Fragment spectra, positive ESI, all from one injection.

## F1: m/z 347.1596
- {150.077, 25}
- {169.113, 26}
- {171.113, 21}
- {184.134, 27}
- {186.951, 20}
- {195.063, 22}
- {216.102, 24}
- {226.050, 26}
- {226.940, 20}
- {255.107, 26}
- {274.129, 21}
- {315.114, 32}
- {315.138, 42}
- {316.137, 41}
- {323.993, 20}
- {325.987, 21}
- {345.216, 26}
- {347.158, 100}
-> Best ion formula, uncertain: C18H23N2O5+. A better scan would help confirm this. RT = 2.6 min

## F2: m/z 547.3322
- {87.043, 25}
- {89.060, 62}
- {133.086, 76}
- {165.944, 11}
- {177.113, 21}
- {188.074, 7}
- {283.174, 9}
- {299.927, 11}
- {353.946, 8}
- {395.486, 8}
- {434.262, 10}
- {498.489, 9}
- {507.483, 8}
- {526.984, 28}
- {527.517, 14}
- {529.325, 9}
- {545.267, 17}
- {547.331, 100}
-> The ion is C24H51O13+. RT = 2.6 min

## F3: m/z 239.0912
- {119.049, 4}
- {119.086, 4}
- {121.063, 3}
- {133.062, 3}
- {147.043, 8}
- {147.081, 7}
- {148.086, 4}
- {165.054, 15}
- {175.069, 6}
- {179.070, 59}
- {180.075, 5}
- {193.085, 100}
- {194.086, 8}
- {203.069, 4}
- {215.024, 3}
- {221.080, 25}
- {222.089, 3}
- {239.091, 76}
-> Ion C12H15O5+, likely [M+H]+ of C12H14O5; structure open. RT = 2.7 min.
Fragment ions: 147.043 C9H7O2+; 165.054 C9H9O3+; 179.070 C10H11O3+; 193.085 C11H13O3+; 221.080 C12H13O4+; 239.091 C12H15O5+ (precursor)
Candidates for C12H14O5 [M+H]+, with the chance of each: 3-carboxy-4-methyl-5-propylene-2-furanpropanoic acid, CC=Cc1oc(CCC(=O)O)c(C(=O)O)c1C (0.22); 3,4-dimethyl-5-carboxyethyl-2-furanacrylic acid, Cc1c(C=CC(=O)O)oc(CCC(=O)O)c1C (0.05); something else (0.73)

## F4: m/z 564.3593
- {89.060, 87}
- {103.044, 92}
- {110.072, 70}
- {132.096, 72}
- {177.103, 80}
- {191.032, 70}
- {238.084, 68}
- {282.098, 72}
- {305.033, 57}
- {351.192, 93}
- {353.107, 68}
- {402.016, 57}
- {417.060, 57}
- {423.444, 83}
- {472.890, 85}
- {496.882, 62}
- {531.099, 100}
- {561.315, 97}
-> The ion is C24H54NO13+. A better scan would help confirm this. Much of the strong signal is not assigned to this ion. RT = 2.7 min

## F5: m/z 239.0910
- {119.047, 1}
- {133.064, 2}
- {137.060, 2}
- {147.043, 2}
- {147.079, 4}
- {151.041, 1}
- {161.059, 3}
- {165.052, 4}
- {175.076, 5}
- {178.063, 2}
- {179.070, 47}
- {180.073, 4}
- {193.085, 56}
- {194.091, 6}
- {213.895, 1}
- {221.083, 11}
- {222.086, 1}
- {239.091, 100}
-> Ion C12H15O5+, likely [M+H]+ of C12H14O5; structure open. RT = 2.7 min.
Fragment ions: 147.079 C10H11O+; 161.059 C10H9O2+; 179.070 C10H11O3+; 193.085 C11H13O3+; 239.091 C12H15O5+ (precursor)
Candidates for C12H14O5 [M+H]+, with the chance of each: 3-carboxy-4-methyl-5-propylene-2-furanpropanoic acid, CC=Cc1oc(CCC(=O)O)c(C(=O)O)c1C (0.22); 3,4-dimethyl-5-carboxyethyl-2-furanacrylic acid, Cc1c(C=CC(=O)O)oc(CCC(=O)O)c1C (0.05); something else (0.73)

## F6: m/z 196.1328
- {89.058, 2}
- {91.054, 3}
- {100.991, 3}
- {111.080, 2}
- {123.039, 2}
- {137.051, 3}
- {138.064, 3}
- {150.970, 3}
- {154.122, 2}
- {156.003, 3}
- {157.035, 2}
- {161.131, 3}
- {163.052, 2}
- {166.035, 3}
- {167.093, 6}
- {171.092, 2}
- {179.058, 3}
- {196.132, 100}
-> The ion is C11H18NO2+. RT = 2.7 min

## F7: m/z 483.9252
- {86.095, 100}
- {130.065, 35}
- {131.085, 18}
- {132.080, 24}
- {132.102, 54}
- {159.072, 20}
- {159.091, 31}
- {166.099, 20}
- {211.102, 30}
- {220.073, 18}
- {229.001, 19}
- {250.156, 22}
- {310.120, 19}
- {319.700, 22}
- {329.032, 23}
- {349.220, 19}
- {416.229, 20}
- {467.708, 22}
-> By mass alone: 159.091 C10H11N2+, 132.102 C6H14NO2+, 132.080 C9H10N+, 131.085 C10H11+, 130.065 C9H8N+. RT = 2.7 min

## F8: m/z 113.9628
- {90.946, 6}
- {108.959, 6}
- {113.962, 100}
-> Likely iron adduct ion: FeC2H4NO+. A better scan would help confirm this. RT = 2.7 min

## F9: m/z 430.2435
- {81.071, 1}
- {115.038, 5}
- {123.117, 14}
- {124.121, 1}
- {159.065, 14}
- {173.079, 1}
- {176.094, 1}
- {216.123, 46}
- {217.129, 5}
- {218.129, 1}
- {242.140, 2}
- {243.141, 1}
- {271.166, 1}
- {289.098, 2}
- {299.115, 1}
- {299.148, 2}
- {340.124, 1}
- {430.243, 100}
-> [M+H]+ of C21H35NO8; best candidate, uncertain: COC(=O)CCC(=O)OCCN1C(C)(C)CC(OC(=O)CCC(=O)OC)CC1(C)C. Likely class: Carboxylic acids and derivatives. A better scan would help confirm this. RT = 2.7 min.
Fragment ions: 115.038 C5H7O3+; 159.065 C7H11O4+; 216.123 C10H18NO4+; 430.243 C21H36NO8+ (precursor)
Candidates for C21H35NO8 [M+H]+, with the chance of each: COC(=O)CCC(=O)OCCN1C(C)(C)CC(OC(=O)CCC(=O)OC)CC1(C)C (0.62); something else (0.38)

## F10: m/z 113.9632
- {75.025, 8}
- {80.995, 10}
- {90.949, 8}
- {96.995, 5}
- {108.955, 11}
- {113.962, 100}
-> Likely iron adduct ion: FeC2H4NO+. A better scan would help confirm this. RT = 2.7 min

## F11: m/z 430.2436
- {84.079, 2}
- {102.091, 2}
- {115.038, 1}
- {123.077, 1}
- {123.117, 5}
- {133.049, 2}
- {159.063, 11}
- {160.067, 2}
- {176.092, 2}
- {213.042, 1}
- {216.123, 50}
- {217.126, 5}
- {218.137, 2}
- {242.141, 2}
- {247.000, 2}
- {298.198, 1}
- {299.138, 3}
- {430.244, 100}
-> [M+H]+ of C21H35NO8; best candidate, uncertain: COC(=O)CCC(=O)OCCN1C(C)(C)CC(OC(=O)CCC(=O)OC)CC1(C)C. A better scan would help confirm this. RT = 2.8 min.
Fragment ions: 176.092 C7H14NO4+; 216.123 C10H18NO4+; 218.137 C10H20NO4+; 430.244 C21H36NO8+ (precursor)
Candidates for C21H35NO8 [M+H]+, with the chance of each: COC(=O)CCC(=O)OCCN1C(C)(C)CC(OC(=O)CCC(=O)OC)CC1(C)C (0.62); something else (0.38)

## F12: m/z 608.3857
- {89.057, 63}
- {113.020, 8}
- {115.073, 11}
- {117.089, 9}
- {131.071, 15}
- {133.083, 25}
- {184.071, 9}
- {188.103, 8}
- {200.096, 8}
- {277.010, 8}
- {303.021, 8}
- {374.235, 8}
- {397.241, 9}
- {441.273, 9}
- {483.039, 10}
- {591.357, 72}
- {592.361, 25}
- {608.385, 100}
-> Best ion formula, uncertain: C26H58NO14+. A better scan would help confirm this. RT = 2.8 min

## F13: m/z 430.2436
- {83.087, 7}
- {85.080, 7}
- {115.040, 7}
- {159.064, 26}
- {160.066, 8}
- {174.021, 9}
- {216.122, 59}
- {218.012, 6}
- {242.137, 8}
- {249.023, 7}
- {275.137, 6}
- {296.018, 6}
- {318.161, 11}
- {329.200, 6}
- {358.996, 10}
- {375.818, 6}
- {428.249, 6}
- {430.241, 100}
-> The ion is C21H36NO8+. A better scan would help confirm this. RT = 2.8 min

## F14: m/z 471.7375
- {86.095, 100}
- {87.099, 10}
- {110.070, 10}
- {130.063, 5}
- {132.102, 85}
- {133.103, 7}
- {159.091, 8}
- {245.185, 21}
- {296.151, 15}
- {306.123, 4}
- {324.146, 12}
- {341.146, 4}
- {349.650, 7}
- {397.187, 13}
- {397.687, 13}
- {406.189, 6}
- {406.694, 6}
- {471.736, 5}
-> By mass alone: 159.091 C10H11N2+, 132.102 C6H14NO2+, 86.095 C5H12N+. RT = 2.8 min

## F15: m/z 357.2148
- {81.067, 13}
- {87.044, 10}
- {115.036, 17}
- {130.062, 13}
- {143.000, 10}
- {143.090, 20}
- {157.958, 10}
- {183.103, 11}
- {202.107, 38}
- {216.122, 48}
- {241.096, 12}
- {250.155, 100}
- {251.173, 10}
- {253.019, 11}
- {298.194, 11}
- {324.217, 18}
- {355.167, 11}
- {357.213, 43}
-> By mass alone: 87.044 C4H7O2+. RT = 2.8 min

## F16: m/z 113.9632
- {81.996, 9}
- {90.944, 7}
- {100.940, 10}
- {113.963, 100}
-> Likely iron adduct ion: FeC2H4NO+. A better scan would help confirm this. RT = 2.9 min

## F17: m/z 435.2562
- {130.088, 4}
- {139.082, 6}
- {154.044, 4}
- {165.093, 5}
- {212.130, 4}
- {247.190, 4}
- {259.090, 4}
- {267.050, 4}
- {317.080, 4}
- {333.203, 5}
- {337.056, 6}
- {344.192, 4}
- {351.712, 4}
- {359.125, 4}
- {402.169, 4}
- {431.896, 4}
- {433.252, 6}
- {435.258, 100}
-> Precursor loses C3H9NO2 to 344.192. RT = 2.9 min

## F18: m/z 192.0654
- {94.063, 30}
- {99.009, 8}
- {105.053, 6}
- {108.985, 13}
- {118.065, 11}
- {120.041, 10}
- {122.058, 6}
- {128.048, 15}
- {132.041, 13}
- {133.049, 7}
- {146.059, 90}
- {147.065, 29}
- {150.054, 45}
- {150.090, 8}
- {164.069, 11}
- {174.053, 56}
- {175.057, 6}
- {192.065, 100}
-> Ion C10H10NO3+, likely [M+H]+ of C10H9NO3; structure open. A better scan would help confirm this. RT = 3.0 min.
Fragment ions: 118.065 C8H8N+; 128.048 C9H6N+; 146.059 C9H8NO+; 150.054 C8H8NO2+; 164.069 C9H10NO2+; 192.065 C10H10NO3+ (precursor)
Candidates for C10H9NO3 [M+H]+, with the chance of each: (2-oxo-2,3-dihydro-1H-indol-3-yl)acetic acid, O=C(O)CC1C(O)=Nc2ccccc21 (0.24); 2-oxo-1,2,3,4-tetrahydroquinoline-4-carboxylic acid, O=C(O)C1CC(O)=Nc2ccccc21 (0.03); something else (0.73)

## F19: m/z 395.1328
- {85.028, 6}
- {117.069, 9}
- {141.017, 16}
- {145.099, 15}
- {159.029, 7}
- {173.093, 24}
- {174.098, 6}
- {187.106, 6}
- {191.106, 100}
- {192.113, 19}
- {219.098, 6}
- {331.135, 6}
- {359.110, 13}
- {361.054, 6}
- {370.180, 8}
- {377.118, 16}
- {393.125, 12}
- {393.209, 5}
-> Best ion formula, uncertain: C19H23O9+. RT = 3.0 min.
Fragment ions: 85.028 C4H5O2+; 117.069 C9H9+; 159.029 C6H7O5+; 191.106 C12H15O2+; 359.110 C19H19O7+

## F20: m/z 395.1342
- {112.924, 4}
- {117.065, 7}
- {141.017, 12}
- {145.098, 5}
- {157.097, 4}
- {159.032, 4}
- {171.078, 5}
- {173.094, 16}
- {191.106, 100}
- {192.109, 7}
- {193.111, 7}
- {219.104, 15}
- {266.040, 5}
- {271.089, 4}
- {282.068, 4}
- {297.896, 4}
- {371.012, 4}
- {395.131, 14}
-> The ion is C19H23O9+. A better scan would help confirm this. RT = 3.0 min.
Fragment ions: 141.017 C6H5O4+; 191.106 C12H15O2+; 395.131 C19H23O9+ (precursor)
Candidates for C19H24O10 [M+H-H2O]+, with the chance of each: CC(Cc1ccc(C(C)C(=O)OC2OC(C(=O)O)C(O)C(O)C2O)cc1)C(=O)O (0.15); something else (0.85)

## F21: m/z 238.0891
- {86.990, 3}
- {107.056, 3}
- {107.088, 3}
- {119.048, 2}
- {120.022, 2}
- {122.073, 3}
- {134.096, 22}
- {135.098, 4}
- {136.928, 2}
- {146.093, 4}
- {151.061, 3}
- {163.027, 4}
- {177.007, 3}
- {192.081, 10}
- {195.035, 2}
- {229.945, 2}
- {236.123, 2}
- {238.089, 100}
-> Best ion formula, uncertain: C12H16NO2S+. RT = 3.0 min

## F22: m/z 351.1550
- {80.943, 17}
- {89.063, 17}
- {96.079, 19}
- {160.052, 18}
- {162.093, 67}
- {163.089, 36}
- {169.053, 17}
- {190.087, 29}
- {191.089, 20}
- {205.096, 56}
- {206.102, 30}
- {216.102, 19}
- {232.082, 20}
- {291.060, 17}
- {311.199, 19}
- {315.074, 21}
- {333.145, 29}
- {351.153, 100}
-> Precursor loses H2O to 333.145, C6H10O4 to 205.096. RT = 3.0 min

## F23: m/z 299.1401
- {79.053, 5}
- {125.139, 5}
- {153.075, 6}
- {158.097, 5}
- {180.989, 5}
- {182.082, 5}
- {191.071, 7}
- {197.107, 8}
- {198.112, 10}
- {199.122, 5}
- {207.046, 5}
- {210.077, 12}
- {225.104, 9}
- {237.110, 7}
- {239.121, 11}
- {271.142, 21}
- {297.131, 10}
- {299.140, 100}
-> By mass alone: 79.053 C6H7+. RT = 3.0 min

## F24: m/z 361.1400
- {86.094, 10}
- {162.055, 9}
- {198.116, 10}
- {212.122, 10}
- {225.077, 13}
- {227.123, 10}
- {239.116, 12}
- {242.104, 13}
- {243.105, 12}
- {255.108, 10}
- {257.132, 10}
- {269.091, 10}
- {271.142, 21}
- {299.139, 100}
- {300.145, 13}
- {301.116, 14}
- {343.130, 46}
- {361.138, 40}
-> Best ion formula, uncertain: C18H21N2O6+. A better scan would help confirm this. RT = 3.1 min.
Fragment ions: 162.055 C9H8NO2+; 225.077 C14H11NO2+•; 239.116 C15H15N2O+; 242.104 C14H14N2O2+•; 269.091 C15H13N2O3+; 271.142 C16H19N2O2+; 299.139 C17H19N2O3+; 301.116 C16H17N2O4+; 361.138 C18H21N2O6+ (precursor)

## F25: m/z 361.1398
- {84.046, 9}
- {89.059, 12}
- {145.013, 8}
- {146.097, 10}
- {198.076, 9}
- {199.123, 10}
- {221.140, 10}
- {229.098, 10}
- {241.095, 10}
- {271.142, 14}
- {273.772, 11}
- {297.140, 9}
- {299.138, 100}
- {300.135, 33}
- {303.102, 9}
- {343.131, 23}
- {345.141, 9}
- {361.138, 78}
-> Best ion formula, uncertain: C18H21N2O6+. A better scan would help confirm this. RT = 3.1 min.
Fragment ions: 89.059 C4H9O2+; 145.013 C5H5O5+; 198.076 C9H12NO4+; 199.123 C13H15N2+; 241.095 C14H13N2O2+; 271.142 C16H19N2O2+; 299.138 C17H19N2O3+; 361.138 C18H21N2O6+ (precursor)

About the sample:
Organism or sample type: Homo sapiens
Acquired on: maXis 4G
Preparation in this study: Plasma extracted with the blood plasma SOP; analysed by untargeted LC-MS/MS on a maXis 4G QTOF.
Material: blood plasma
Clinical group: liver cirrhosis
Title: Nobel twin study blood plasma
Accession: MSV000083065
